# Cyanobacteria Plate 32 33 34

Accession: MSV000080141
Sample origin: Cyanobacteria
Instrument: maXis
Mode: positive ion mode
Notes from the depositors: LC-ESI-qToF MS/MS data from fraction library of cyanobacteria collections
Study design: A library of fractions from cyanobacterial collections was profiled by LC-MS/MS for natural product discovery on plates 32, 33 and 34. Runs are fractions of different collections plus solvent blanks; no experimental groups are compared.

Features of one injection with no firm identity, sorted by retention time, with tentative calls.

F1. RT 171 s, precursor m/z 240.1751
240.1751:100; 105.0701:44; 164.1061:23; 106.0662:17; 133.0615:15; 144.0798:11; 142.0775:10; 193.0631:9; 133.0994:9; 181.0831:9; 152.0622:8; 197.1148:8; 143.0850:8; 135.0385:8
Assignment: Ion C17H22N+, likely [M+H]+ of C17H21N; structure open.

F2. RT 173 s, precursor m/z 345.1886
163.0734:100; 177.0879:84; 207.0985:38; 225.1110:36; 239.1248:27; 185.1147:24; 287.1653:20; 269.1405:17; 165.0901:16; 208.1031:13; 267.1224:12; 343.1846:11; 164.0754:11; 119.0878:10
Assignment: No confident formula. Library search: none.

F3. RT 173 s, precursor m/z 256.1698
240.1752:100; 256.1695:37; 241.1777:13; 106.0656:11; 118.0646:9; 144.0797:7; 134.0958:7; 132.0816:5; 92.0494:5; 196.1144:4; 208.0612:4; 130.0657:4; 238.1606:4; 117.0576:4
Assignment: Best ion formula, uncertain: C17H22NO+.
